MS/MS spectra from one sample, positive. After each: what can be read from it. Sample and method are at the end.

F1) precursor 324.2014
{59.050, 103} [C3H7O+] {69.071, 45} [C5H9+] {87.044, 999} [C4H7O2+] {90.977, 46}
Annotation: Ion C14H30NO7+, likely [M+NH4]+ of C14H26O7; structure open. Retention time: 458 s.

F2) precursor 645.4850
{57.034, 31} {59.050, 160} [C3H7O+] {71.086, 35} {87.044, 321} [C4H7O2+] {249.110, 999} [C12H18NaO4+] {645.486, 372} [precursor]
Annotation: Ion formula probably C41H66NaO4+. Another ion of the same compound would help confirm this. Retention time: 458 s.

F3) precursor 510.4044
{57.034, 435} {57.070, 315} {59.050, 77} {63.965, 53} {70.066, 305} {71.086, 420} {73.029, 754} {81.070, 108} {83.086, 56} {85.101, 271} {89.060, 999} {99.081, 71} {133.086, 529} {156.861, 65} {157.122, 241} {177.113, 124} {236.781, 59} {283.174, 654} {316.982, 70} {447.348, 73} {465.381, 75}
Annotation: Small ions: 99.081 C6H11O+, 89.060 C4H9O2+, 85.101 C6H13+, 83.086 C6H11+, 81.070 C6H9+, 73.029 C3H5O2+, 71.086 C5H11+, 70.066 C4H8N+, 59.050 C3H7O+, 57.070 C4H9+, 57.034 C3H5O+. Possible markers: 89.060 (polyethylene glycol unit), 70.066 (proline immonium). Retention time: 459 s.

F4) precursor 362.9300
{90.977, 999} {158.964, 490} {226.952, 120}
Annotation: Probably not a sample metabolite as such: salt cluster ion, C2H9O10SNa6+. Retention time: 459 s.

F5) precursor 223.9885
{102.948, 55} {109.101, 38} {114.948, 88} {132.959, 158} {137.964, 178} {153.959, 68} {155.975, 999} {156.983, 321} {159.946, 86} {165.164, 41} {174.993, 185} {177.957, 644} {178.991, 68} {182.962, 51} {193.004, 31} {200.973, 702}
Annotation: Likely inorganic or metal-containing ion. Retention time: 460 s.

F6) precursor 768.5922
{55.055, 73} [C4H7+] {57.034, 185} [C3H5O+] {57.070, 511} [C4H9+] {69.070, 132} [C5H9+] {71.086, 466} [C5H11+] {81.070, 67} [C6H9+] {83.086, 145} [C6H11+] {85.101, 308} [C6H13+] {86.097, 826} [C5H12N+] {95.086, 105} [C7H11+] {97.101, 105} [C7H13+] {109.101, 37} {111.117, 54} [C8H15+] {120.966, 134} {146.982, 905} [C2H5NaO4P+] {164.008, 100} [C2H8NNaO4P+] {184.074, 999} {195.003, 41} [C3H9NaO6P+] {198.975, 162} {447.348, 40} {563.540, 93} {585.517, 48} {709.517, 281} [C39H75NaO7P+ (loss of C3H9N)] {768.587, 89} [precursor]
Annotation: Ion formula probably C42H84NNaO7P+. Likely class: Glycerophospholipids. Retention time: 461 s.

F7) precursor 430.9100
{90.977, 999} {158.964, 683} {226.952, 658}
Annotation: Likely inorganic or metal-containing ion. Retention time: 462 s.

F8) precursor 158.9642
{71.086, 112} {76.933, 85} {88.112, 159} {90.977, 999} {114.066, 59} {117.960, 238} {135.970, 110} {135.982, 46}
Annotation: Likely inorganic or metal-containing ion. Retention time: 462 s.

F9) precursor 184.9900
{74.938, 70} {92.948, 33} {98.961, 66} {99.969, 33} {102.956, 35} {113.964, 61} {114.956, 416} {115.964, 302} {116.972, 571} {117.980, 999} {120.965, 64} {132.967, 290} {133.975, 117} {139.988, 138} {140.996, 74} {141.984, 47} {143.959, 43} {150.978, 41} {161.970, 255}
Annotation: Likely inorganic or metal-containing ion. Retention time: 463 s.

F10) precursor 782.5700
{55.055, 35} {57.070, 91} [C4H9+] {67.055, 107} [C5H7+] {69.070, 96} [C5H9+] {71.086, 128} [C5H11+] {79.054, 33} {81.070, 145} [C6H9+] {83.086, 86} [C6H11+] {85.101, 39} {86.097, 455} [C5H12N+] {93.070, 38} {95.086, 259} [C7H11+] {97.101, 85} [C7H13+] {109.101, 102} [C8H13+] {121.101, 82} {146.982, 999} [C2H5NaO4P+] {184.074, 477} {337.274, 41} [C21H37O3+] {508.512, 104} [C33H66NO2+] {509.509, 30} {522.529, 123} {538.520, 32} {577.516, 36} {599.501, 140} [C37H68NaO4+] {723.493, 117} [C39H73NaO8P+ (loss of C3H9N)] {782.574, 32} [precursor]
Annotation: Ion C42H82NNaO8P+, likely [M+Na]+ of C42H82NO8P; structure open. Likely class: Glycerophospholipids. Retention time: 463 s.

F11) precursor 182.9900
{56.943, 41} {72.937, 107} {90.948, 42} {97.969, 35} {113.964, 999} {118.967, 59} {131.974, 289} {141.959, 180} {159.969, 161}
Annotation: Likely inorganic or metal-containing ion. Retention time: 464 s.

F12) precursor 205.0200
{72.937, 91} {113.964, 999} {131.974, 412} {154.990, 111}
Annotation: Likely inorganic or metal-containing ion. Retention time: 464 s.

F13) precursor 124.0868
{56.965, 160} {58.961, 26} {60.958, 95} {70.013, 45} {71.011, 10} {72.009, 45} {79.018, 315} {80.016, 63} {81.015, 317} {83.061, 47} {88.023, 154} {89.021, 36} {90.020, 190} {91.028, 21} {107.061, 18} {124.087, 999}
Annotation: Ion formula probably C6H10N3+. Much of the strong signal is not assigned to this ion. Retention time: 464 s.

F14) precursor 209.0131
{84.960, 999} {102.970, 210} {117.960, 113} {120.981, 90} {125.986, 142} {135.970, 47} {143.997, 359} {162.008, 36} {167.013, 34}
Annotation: Likely inorganic or metal-containing ion. Retention time: 464 s.

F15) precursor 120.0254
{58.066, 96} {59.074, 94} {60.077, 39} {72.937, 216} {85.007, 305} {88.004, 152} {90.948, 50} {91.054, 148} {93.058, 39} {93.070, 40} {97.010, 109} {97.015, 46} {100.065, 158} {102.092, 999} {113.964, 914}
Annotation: Unknown. Retention time: 464 s.

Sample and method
Species: Homo sapiens
Acquired on: Q Exactive
Material: anal region
Method: C18 positive ESI, Q Exactive
Clinical group: healthy
Extract: ethanol-water (9:1)
Title: Amerindians UrbanizationGradient
MassIVE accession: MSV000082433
